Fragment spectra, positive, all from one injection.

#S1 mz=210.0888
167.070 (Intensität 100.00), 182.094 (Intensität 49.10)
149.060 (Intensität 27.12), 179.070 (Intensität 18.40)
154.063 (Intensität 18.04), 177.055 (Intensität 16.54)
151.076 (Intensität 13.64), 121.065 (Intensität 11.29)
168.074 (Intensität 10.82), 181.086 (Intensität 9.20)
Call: Mass differences fit CO to 182.094. Candidate ion formulas, none certain: C7H17NO4P+, score 0.48. Observed at 2.2 min.

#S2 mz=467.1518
467.153 (Intensität 100.00) "C20H28NaO11+ (precursor)", 185.042 (Intensität 13.79) "C6H10NaO5+"
113.021 (Intensität 11.02) "C3H6NaO3+", 289.070 (Intensität 8.10) "C13H14NaO6+"
201.038 (Intensität 7.09) "C6H10NaO6+", 85.029 (Intensität 5.80) "C4H5O2+"
230.055 (Intensität 3.72) "C11H11NaO4+•", 95.010 (Intensität 3.00) "C3H4NaO2+"
259.080 (Intensität 2.86) "C9H16NaO7+", 107.049 (Intensität 2.24) "C7H7O+"
Call: Likely formula C20H28O11 ([M+Na]+, ion C20H28NaO11+). Observed at 2.3 min.

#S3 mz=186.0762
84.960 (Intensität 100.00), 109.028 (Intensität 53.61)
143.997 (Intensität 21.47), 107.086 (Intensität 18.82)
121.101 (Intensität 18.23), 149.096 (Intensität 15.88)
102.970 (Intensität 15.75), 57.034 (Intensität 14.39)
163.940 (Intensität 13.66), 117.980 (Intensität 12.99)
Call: Best ion formula, uncertain: C8H12NO4+. Much of the strong signal is not assigned to this ion. Observed at 2.1 min.

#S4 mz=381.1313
202.060 (Intensität 100.00) "C10H11NaO3+•", 137.060 (Intensität 11.57) "C8H9O2+"
364.249 (Intensität 11.49), 162.068 (Intensität 11.33) "C10H10O2+•"
203.063 (Intensität 11.26), 91.054 (Intensität 10.27) "C7H7+"
161.060 (Intensität 7.71) "C10H9O2+", 346.238 (Intensität 7.37)
230.175 (Intensität 6.41), 297.077 (Intensität 5.70) "C17H13O5+ loss of C3H9NaO"
Call: Best ion formula, uncertain: C20H22NaO6+. Observed at 2.2 min.

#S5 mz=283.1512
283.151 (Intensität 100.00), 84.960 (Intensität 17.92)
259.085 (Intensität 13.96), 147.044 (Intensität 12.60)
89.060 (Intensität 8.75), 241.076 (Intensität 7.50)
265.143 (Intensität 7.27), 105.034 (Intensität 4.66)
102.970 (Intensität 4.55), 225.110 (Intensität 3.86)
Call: Best ion formula, uncertain: C13H24NaO5+. This spectrum alone may not be enough to confirm it. Observed at 2.1 min.

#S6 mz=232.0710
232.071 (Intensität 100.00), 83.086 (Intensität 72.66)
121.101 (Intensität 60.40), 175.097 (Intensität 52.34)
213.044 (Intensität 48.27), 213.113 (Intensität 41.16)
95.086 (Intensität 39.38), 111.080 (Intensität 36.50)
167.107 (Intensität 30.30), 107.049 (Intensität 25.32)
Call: Not annotated. Observed at 2.2 min.

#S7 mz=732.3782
85.029 (Intensität 100.00) "C4H5O2+", 189.075 (Intensität 53.22) "C8H13O5+"
171.066 (Intensität 53.17) "C8H11O4+", 424.271 (Intensität 45.14) "C23H38NO6+"
127.039 (Intensität 39.72) "C6H7O3+", 129.055 (Intensität 34.16) "C6H9O3+"
111.044 (Intensität 16.33) "C6H7O2+", 449.143 (Intensität 13.31)
107.049 (Intensität 13.01) "C7H7O+", 425.275 (Intensität 9.20)
Call: Best ion formula, uncertain: C35H58NO15+. Observed at 2.3 min.

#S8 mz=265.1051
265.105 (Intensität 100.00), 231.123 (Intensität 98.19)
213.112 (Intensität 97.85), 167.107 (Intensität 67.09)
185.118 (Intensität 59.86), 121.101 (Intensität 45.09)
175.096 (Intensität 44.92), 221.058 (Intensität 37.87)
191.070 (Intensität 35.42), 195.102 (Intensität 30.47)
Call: By mass alone: 121.101 C9H13+. Observed at 2.2 min.

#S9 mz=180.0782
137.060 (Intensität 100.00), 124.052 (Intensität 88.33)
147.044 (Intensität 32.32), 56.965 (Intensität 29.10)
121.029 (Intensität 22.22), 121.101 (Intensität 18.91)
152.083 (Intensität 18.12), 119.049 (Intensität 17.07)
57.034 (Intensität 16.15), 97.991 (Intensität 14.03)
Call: Likely formula C8H9N3O2 ([M+H]+, ion C8H10N3O2+). Observed at 2.2 min.

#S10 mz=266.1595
231.122 (Intensität 100.00) "C11H19O5+ loss of H2O + NH3", 213.112 (Intensität 86.33) "C11H17O4+ loss of 2 H2O + NH3"
185.117 (Intensität 75.63) "C10H17O3+ loss of CH7NO3", 167.107 (Intensität 71.83) "C10H15O2+ loss of CH9NO4"
121.101 (Intensität 50.15) "C9H13+", 175.097 (Intensität 37.01) "C8H15O4+ loss of C3H9NO2"
83.086 (Intensität 33.45) "C6H11+", 149.096 (Intensität 33.30) "C10H13O+"
111.081 (Intensität 25.85) "C7H11O+", 235.094 (Intensität 24.94)
Call: Tentatively 2,3-dihydroxyundecanedioic acid, O=C(O)CCCCCCCC(O)C(O)C(=O)O or a related isomer (C11H20O6, [M+NH4]+). Observed at 2.2 min.

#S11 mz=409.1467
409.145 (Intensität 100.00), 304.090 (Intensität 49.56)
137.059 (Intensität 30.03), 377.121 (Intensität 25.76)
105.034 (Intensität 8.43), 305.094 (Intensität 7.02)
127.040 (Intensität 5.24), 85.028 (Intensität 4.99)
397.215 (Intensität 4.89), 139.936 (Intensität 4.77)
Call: Mass differences fit CH4O to 377.121. By mass alone: 127.040 C6H7O3+, 85.028 C4H5O2+. Candidate ion formulas, none certain: C24H25O4S+, score 0.43; C18H26NaO9+, score 0.19. Observed at 2.1 min.

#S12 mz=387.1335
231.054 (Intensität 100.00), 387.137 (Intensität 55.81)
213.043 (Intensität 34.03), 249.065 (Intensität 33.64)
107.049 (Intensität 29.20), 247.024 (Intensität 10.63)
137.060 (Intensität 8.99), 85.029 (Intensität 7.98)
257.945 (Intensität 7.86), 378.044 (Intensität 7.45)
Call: Candidate ion formulas, none certain: C23H19N2O4+, score 0.54; C15H23N4O6S+, score 0.13. Assuming C23H19N2O4+: fragment formulas: 249.065 C15H9N2O2+, 137.060 C8H9O2+, 107.049 C7H7O+, 85.029 C4H5O2+. Observed at 2.3 min.

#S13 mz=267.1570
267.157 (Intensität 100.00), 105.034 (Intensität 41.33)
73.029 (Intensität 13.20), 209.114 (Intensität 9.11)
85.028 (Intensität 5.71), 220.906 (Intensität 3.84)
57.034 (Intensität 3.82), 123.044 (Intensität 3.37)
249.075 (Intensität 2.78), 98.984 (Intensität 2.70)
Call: By mass alone: 85.028 C4H5O2+, 73.029 C3H5O2+, 57.034 C3H5O+. Observed at 2.1 min.

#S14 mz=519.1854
519.184 (Intensität 100.00) "C24H32NaO11+ (precursor)", 387.141 (Intensität 19.96) "C19H24NaO7+"
299.060 (Intensität 11.80), 107.049 (Intensität 3.78) "C7H7O+"
167.056 (Intensität 3.61) "C5H11O6+", 388.147 (Intensität 3.59)
444.139 (Intensität 3.25), 205.046 (Intensität 2.12) "C9H10NaO4+"
91.058 (Intensität 2.01), 279.206 (Intensität 1.88)
Call: Likely formula C24H32O11 ([M+Na]+, ion C24H32NaO11+). This ion alone may not settle the call. Observed at 2.1 min.

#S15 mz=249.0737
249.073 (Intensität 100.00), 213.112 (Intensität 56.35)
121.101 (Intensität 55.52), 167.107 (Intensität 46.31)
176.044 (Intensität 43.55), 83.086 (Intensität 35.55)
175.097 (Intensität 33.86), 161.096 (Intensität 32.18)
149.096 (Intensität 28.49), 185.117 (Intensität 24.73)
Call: By mass alone: 121.101 C9H13+, 83.086 C6H11+. Observed at 2.2 min.

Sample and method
Acquired on: Q Exactive
Material: bedding
Run type: medium control
Title: ONR RatStudy
Repository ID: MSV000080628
